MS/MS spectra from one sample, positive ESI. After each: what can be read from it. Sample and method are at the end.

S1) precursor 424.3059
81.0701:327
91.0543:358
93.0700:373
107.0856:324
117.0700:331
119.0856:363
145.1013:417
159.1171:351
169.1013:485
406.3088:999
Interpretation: Likely formula C24H38O5 ([M+NH4]+, ion C24H42NO5+). (p = 0.92). tR 604 s.
Peak assignments: m/z 81.0701 C6H9+ | m/z 91.0543 C7H7+ | m/z 93.0700 C7H9+ | m/z 107.0856 C8H11+ | m/z 117.0700 C9H9+ | m/z 119.0856 C9H11+ | m/z 145.1013 C11H13+ | m/z 159.1171 C12H15+ | m/z 169.1013 C13H13+

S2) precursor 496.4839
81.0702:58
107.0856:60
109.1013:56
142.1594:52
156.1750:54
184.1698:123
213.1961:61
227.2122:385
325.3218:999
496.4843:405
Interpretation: Likely formula C30H61N3O2 ([M+H]+, ion C30H62N3O2+). (p = 0.75). tR 631 s.
Peak assignments: m/z 81.0702 C6H9+ | m/z 107.0856 C8H11+ | m/z 109.1013 C8H13+ | m/z 142.1594 C9H20N+ | m/z 156.1750 C10H22N+ | m/z 184.1698 C11H22NO+ | m/z 213.1961 C12H25N2O+ | m/z 227.2122 C13H27N2O+ | m/z 325.3218 C20H41N2O+ | m/z 496.4843 C30H62N3O2+ precursor

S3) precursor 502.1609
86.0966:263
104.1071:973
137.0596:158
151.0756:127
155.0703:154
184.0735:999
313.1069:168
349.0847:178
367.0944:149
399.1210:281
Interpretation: Fragments with one fitting formula: 155.0703 C8H11O3+, 151.0756 C9H11O2+, 104.1071 C5H14NO+, 86.0966 C5H12N+. Commonly read as 104.1071 (choline), though other structures fit. tR 413 s.

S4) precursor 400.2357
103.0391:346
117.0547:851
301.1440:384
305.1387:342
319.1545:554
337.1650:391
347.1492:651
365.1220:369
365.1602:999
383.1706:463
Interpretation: Fragments with one fitting formula: 117.0547 C5H9O3+, 103.0391 C4H7O3+. tR 334 s.

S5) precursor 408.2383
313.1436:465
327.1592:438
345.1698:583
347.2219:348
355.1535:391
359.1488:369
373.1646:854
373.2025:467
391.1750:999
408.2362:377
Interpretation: Likely formula C22H30O6 ([M+NH4]+, ion C22H34NO6+). (p = 0.87). tR 437 s.
Peak assignments: m/z 313.1436 C19H21O4+ (loss of C3H13NO2) | m/z 327.1592 C20H23O4+ (loss of C2H11NO2) | m/z 345.1698 C20H25O5+ (loss of C2H9NO) | m/z 347.2219 C21H31O4+ (loss of CH3NO2) | m/z 408.2362 C22H34NO6+ precursor

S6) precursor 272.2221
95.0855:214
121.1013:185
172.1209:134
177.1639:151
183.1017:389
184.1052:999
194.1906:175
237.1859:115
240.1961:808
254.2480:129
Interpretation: Ion formula C15H30NO3+; adduct and structure open. (p = 1.00). tR 571 s.
Peak assignments: m/z 95.0855 C7H11+ | m/z 121.1013 C9H13+ | m/z 177.1639 C13H21+ (loss of C2H9NO3) | m/z 194.1906 C13H24N+ (loss of C2H6O3) | m/z 237.1859 C15H25O2+ (loss of H2O + NH3) | m/z 240.1961 C14H26NO2+ (loss of CH4O)

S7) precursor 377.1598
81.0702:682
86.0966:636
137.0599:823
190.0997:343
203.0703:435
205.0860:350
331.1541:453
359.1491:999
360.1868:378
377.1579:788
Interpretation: Mass differences fit H2O to 359.1491, CH2O2 to 331.1541. Fragments with one fitting formula: 137.0599 C8H9O2+, 86.0966 C5H12N+, 81.0702 C6H9+. Commonly read as 86.0966 (leucine or isoleucine immonium), though other structures fit. tR 427 s.

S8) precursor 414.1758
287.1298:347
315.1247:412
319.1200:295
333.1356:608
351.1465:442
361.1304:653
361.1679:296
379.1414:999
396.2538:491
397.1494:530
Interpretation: Ion formula C19H28NO9+; adduct and structure open. A better scan would help confirm this. tR 270 s.

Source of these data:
Source given for the study: Ocean Environmental Samples
Acquired on: Q Exactive
Study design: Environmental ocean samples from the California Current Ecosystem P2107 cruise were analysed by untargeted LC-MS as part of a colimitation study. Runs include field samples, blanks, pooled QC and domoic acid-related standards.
Run details: method: Q Exactive
Title: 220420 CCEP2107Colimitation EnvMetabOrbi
Tags: Ocean
